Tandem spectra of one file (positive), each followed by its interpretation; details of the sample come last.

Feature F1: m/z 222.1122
> (86.060;100) C4H8NO+
> (87.044;4)
> (91.054;27) C7H7+ benzyl/tropylium
> (104.070;7) C4H10NO2+ (piece *NCCCC(=O)O)
> (105.070;2)
> (117.070;2)
> (119.085;13) C9H11+
> (147.080;9) C10H11O+
> (176.070;4) C10H10NO2+
> (194.092;4)
> (222.109;7)
Result: Likely 4-[(2-phenylacetyl)amino]butanoic acid, O=C(O)CCCNC(=O)Cc1ccccc1 (C12H15NO3, [M+H]+). Class: Carboxylic acids and derivatives. tR 2.6 min.
Possible structures for C12H15NO3 [M+H]+ (probability): 4-[(2-phenylacetyl)amino]butanoic acid, O=C(O)CCCNC(=O)Cc1ccccc1: 0.73; none of these: 0.27

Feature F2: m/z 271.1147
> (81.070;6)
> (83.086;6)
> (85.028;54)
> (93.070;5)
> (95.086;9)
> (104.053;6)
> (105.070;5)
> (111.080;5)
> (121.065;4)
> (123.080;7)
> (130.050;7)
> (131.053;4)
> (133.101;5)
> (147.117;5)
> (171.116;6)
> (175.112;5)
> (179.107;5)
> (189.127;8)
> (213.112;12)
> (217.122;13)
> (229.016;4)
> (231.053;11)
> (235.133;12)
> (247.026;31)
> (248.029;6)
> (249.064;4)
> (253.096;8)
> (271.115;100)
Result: Ion formula probably C11H20NaO6+. This ion alone may not settle the call. tR 2.7 min.

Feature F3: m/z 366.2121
> (81.070;79) C6H9+
> (82.073;3)
> (95.085;13) C7H11+
> (109.101;6) C8H13+
> (119.085;4) C9H11+
> (137.096;8) C9H13O+
> (137.132;100) C10H17+
> (138.136;6)
> (141.018;9) C6H5O4+
> (155.107;19) C9H15O2+
> (155.143;6) C10H19O+
> (159.029;3)
> (172.076;2)
> (173.117;4) C9H17O3+
Result: C16H32NO8+; most likely C16H28O8 as [M+NH4]+. No structure assigned. tR 2.7 min.

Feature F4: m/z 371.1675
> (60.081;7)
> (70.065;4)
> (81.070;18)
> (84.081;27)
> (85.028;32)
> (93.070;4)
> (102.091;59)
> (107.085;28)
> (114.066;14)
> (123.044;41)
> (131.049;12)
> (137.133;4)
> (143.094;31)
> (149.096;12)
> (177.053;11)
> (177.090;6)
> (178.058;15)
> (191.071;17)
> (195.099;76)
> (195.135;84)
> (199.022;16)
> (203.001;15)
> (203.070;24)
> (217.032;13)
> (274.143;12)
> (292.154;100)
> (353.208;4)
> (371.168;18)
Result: Neutral losses: C6H8O6 to 195.135. Low-mass fragments fit 149.096 C10H13O+, 123.044 C7H7O2+, 107.085 C8H11+, 102.091 C5H12NO+, 85.028 C4H5O2+, 84.081 C5H10N+, 81.070 C6H9+, 60.081 C3H10N+. tR 2.7 min.

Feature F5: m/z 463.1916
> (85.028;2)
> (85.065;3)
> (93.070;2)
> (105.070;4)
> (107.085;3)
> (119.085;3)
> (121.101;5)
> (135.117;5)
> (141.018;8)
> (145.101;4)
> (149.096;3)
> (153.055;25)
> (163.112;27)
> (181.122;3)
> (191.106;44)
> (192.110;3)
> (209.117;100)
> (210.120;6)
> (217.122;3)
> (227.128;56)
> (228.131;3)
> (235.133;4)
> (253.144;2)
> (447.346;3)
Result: Formula candidates: C19H31N2O11+ 0.76. If right, neutral C19H30N2O11, [M+H]+. Assuming C19H31N2O11+: fragment formulas: 227.128 C12H19O4+, 209.117 C12H17O3+, 191.106 C12H15O2+, 163.112 C11H15O+, 153.055 C8H9O3+, 145.101 C11H13+, 141.018 C6H5O4+, 135.117 C10H15+, 121.101 C9H13+. tR 2.8 min.

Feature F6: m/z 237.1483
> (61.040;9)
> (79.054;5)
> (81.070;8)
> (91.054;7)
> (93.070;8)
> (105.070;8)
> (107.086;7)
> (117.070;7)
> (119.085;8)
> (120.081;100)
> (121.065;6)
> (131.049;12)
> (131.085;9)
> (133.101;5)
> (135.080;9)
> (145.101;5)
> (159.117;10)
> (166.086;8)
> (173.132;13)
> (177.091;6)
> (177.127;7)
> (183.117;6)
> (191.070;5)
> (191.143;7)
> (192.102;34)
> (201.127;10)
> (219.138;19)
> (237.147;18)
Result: Neutral losses: H2O to 219.138, CH2O2 + H2O to 173.132. Low-mass fragments fit 173.132 C13H17+, 159.117 C12H15+, 135.080 C9H11O+, 133.101 C10H13+, 131.085 C10H11+, 121.065 C8H9O+, 119.085 C9H11+, 117.070 C9H9+, 107.086 C8H11+, 105.070 C8H9+, 93.070 C7H9+, 91.054 C7H7+, 81.070 C6H9+, 79.054 C6H7+. tR 2.8 min.

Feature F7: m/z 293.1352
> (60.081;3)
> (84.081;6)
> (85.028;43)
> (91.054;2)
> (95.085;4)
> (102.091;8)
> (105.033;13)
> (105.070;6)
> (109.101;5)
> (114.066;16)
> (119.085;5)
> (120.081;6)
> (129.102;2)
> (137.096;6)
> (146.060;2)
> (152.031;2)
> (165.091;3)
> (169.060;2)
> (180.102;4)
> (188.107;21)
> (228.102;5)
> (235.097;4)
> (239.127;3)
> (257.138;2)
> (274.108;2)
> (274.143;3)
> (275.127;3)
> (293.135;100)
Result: Low-mass fragments fit 137.096 C9H13O+, 119.085 C9H11+, 114.066 C4H8N3O+, 109.101 C8H13+, 105.070 C8H9+, 102.091 C5H12NO+, 95.085 C7H11+, 91.054 C7H7+, 85.028 C4H5O2+, 84.081 C5H10N+, 60.081 C3H10N+. tR 2.8 min.

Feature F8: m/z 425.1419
> (61.040;22)
> (85.028;3)
> (91.054;2)
> (95.085;2)
> (114.066;2)
> (117.070;8) C9H9+
> (123.117;5) C9H15+
> (129.070;2)
> (133.101;2)
> (135.117;5) C10H15+
> (137.057;10) C6H10NaO2+
> (149.133;9) C11H17+
> (161.094;2)
> (171.102;4) C9H15O3+
> (177.128;6) C12H17O+
> (185.096;4) C13H13O+
> (189.112;13) C9H17O4+
> (195.138;18) C12H19O2+
> (213.148;8) C12H21O3+
> (231.102;6) C14H15O3+
> (248.128;2)
> (249.109;100) C12H18NaO4+
> (249.147;6) C13H22NaO3+
> (250.114;5)
> (425.141;5) C18H26NaO10+ (precursor)
Result: Ion formula probably C18H26NaO10+. tR 2.8 min.

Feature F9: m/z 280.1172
> (81.070;3)
> (93.070;2)
> (105.070;5) C8H9+
> (117.070;3)
> (119.085;2)
> (120.081;5) C8H10N+
> (121.065;2)
> (131.085;3)
> (135.081;2)
> (145.028;26) C9H5O2+
> (159.080;2)
> (166.086;2)
> (173.132;2)
> (177.054;100) C10H9O3+
> (178.058;5)
> (183.117;6)
> (197.132;5)
> (201.127;4)
> (207.117;2)
> (215.143;3)
> (216.102;4)
> (219.138;8)
> (220.141;3)
> (225.128;5)
> (233.153;2)
> (243.138;11)
> (244.141;5)
> (261.148;4)
Result: Ion formula probably C14H18NO5+. tR 2.9 min.

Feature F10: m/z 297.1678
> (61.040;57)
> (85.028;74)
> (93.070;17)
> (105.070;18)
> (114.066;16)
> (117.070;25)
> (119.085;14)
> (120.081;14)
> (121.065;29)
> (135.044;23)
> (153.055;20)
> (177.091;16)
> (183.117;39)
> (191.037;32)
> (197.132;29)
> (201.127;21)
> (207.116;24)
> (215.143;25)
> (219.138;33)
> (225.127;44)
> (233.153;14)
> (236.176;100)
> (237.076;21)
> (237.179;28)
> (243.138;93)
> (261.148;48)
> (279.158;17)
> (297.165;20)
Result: Neutral losses: H2O to 279.158, 2 H2O to 261.148, CH2O2 + H2O to 233.153. Low-mass fragments fit 153.055 C8H9O3+, 121.065 C8H9O+, 120.081 C8H10N+, 119.085 C9H11+, 117.070 C9H9+, 114.066 C4H8N3O+, 105.070 C8H9+, 93.070 C7H9+, 85.028 C4H5O2+. tR 2.9 min.

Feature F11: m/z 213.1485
> (67.055;9) C5H7+
> (79.054;10) C6H7+
> (81.070;15) C6H9+
> (85.028;18) C4H5O2+
> (93.070;28) C7H9+
> (95.085;10) C7H11+
> (98.060;8)
> (107.049;28) C7H7O+
> (107.085;16) C8H11+
> (121.065;7)
> (121.101;9) C9H13+
> (131.086;7) C10H11+
> (133.101;9) C10H13+
> (135.081;9) C9H11O+
> (135.117;30) C10H15+
> (149.096;9) C10H13O+
> (149.133;21) C11H17+
> (153.055;100)
> (153.090;9) C9H13O2+
> (154.058;7)
> (154.122;8)
> (155.107;8) C9H15O2+
> (159.117;11) C12H15+
> (166.122;11)
> (177.091;7)
> (177.127;22) C12H17O+
> (194.117;16)
> (195.138;20) C12H19O2+
Result: Ion formula probably C12H21O3+. tR 2.9 min.

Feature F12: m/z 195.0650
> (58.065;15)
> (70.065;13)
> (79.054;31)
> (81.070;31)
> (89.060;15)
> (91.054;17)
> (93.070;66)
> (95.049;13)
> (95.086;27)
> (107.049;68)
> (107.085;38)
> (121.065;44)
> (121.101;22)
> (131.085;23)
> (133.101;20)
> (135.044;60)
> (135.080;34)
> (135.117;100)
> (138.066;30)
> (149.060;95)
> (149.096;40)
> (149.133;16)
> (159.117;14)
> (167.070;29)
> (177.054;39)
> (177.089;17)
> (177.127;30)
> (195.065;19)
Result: Neutral losses: H2O to 177.054, CH2O2 to 149.060, C2H4O2 to 135.044, C2H2O3 to 121.065. Low-mass fragments fit 138.066 C6H8N3O+, 107.085 C8H11+, 107.049 C7H7O+, 95.049 C6H7O+, 93.070 C7H9+, 91.054 C7H7+, 89.060 C4H9O2+, 81.070 C6H9+, 79.054 C6H7+, 58.065 C3H8N+. tR 2.9 min.

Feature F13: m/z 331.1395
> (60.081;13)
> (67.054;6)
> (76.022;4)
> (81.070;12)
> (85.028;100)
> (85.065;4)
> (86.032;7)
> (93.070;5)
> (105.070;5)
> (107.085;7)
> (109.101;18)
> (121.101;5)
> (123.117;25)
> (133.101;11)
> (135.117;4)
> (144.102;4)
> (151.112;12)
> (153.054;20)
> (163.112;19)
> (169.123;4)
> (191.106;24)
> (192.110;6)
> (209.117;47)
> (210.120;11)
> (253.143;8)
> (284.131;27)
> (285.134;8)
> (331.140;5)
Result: Formula candidates: C16H19N4O4+ 0.67. If right, neutral C16H18N4O4, [M+H]+. Assuming C16H19N4O4+: main product ions: 209.117 C12H17O3+, 191.106 C12H15O2+, 163.112 C11H15O+, 153.054 C8H9O3+, 151.112 C10H15O+, 144.102 C7H14NO2+, 135.117 C10H15+, 133.101 C10H13+, 123.117 C9H15+, 121.101 C9H13+, 109.101 C8H13+, 107.085 C8H11+, 105.070 C8H9+, 93.070 C7H9+, 85.065 C5H9O+, 85.028 C4H5O2+, 81.070 C6H9+, 67.054 C5H7+, 60.081 C3H10N+. tR 3.0 min.

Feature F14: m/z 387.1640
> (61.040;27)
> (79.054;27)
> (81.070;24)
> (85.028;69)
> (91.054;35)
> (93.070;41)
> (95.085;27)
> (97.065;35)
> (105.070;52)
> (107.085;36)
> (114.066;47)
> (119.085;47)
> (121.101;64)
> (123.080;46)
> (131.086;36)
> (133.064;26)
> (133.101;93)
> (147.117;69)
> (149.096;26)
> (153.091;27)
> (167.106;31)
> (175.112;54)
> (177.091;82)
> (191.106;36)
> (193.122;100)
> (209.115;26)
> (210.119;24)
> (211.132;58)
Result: Neutral losses: C6H8O6 to 211.132. Low-mass fragments fit 149.096 C10H13O+, 147.117 C11H15+, 133.101 C10H13+, 131.086 C10H11+, 123.080 C8H11O+, 121.101 C9H13+, 119.085 C9H11+, 114.066 C4H8N3O+, 107.085 C8H11+, 105.070 C8H9+, 95.085 C7H11+, 93.070 C7H9+, 91.054 C7H7+, 85.028 C4H5O2+, 81.070 C6H9+, 79.054 C6H7+. tR 3.0 min.

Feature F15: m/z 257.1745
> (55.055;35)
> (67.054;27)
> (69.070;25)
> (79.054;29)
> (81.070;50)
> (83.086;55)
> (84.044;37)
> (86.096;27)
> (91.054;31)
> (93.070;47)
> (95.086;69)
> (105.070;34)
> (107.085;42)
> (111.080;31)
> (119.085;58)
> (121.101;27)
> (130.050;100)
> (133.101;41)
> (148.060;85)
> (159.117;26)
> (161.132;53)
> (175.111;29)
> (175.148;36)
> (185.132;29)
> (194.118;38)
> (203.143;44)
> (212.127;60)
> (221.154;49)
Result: Neutral losses: 2 H2O to 221.154, 3 H2O to 203.143. Low-mass fragments fit 121.101 C9H13+, 111.080 C7H11O+, 107.085 C8H11+, 95.086 C7H11+, 93.070 C7H9+, 86.096 C5H12N+, 83.086 C6H11+, 81.070 C6H9+, 79.054 C6H7+, 69.070 C5H9+, 67.054 C5H7+, 55.055 C4H7+. tR 3.0 min.

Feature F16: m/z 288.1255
> (79.054;22) C6H7+
> (93.070;46) C7H9+
> (95.085;32) C7H11+
> (105.070;21) C8H9+
> (107.049;24) C7H7O+
> (119.085;34) C9H11+
> (121.065;21) C8H9O+
> (121.101;63) C9H13+
> (122.027;27) C3H8NO2S+
> (131.085;28) C10H11+
> (145.101;28) C11H13+
> (149.096;100) C10H13O+
> (153.073;47) C9H13S+
> (163.112;22) C11H15O+
> (169.101;25)
> (171.117;21)
> (173.096;30) C12H13O+
> (181.068;57) C10H13OS+
> (187.110;34)
> (191.106;32) C12H15O2+
> (193.122;25) C12H17O2+
> (199.079;39) C10H15O2S+
> (215.107;31)
> (217.122;37)
> (233.117;35)
> (235.133;39)
> (251.128;23)
> (270.115;20) C13H20NO3S+
Result: C13H22NO4S+; most likely C13H21NO4S as [M+H]+. No structure assigned. tR 3.0 min.

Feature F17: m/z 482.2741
> (72.045;21) C3H6NO+
> (81.070;8) C6H9+
> (85.028;9) C4H5O2+
> (95.085;7) C7H11+
> (105.070;11) C8H9+
> (107.085;14) C8H11+
> (109.101;7) C8H13+
> (121.101;9) C9H13+
> (129.055;9) C6H9O3+
> (133.101;12) C10H13+
> (137.060;8) C8H9O2+
> (141.018;9) C6H5O4+
> (145.101;10) C11H13+
> (147.117;14) C11H15+
> (159.116;14) C12H15+
> (166.086;7) C9H12NO2+
> (180.102;26) C10H14NO2+
> (201.164;55) C15H21+
> (203.070;10) C12H11O3+
> (215.179;17) C16H23+
> (245.165;7)
> (253.195;42) C19H25+
> (270.220;12) C19H28N+
> (271.205;47) C19H27O+
> (288.231;33) C19H30NO+
> (305.185;11)
> (306.242;69) C19H32NO2+
> (482.275;100) C25H40NO8+ (precursor)
Result: C25H40NO8+; most likely C25H39NO8 as [M+H]+. No structure assigned. Class: Steroids and steroid derivatives. tR 3.0 min.

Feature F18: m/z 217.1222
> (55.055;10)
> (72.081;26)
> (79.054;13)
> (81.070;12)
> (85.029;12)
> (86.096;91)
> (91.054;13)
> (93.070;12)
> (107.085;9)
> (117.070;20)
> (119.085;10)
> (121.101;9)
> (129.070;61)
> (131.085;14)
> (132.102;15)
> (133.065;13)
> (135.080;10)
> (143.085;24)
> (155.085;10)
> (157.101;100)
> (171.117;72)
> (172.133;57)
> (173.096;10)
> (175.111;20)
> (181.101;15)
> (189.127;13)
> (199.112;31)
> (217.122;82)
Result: Neutral losses: H2O to 199.112, C2H2O to 175.111, CH2O2 to 171.117, C2H4O2 to 157.101. Low-mass fragments fit 171.117 C13H15+, 157.101 C12H13+, 155.085 C12H11+, 143.085 C11H11+, 135.080 C9H11O+, 131.085 C10H11+, 129.070 C10H9+, 121.101 C9H13+, 119.085 C9H11+, 117.070 C9H9+, 107.085 C8H11+, 93.070 C7H9+, 91.054 C7H7+, 86.096 C5H12N+, 85.029 C4H5O2+, 81.070 C6H9+, 79.054 C6H7+, 72.081 C4H10N+, 55.055 C4H7+. tR 3.1 min.

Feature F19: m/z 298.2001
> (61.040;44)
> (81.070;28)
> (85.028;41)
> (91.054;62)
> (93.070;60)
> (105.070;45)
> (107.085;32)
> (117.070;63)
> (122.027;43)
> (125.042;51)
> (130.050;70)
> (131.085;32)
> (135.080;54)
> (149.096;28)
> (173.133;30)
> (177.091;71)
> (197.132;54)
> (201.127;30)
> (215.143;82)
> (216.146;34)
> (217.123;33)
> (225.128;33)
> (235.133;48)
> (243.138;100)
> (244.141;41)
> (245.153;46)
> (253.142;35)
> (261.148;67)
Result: Neutral losses: C2H7N to 253.142. Low-mass fragments fit 149.096 C10H13O+, 130.050 C5H8NO3+, 107.085 C8H11+, 105.070 C8H9+, 93.070 C7H9+, 91.054 C7H7+, 85.028 C4H5O2+, 81.070 C6H9+. tR 3.1 min.

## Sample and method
Sample origin: Homo sapiens
Mass spectrometer: Q Exactive
Material: urine
Method: C18 RP-UHPLC, positive mode, Q Exactive
Title: IIN - Seed Urine Data
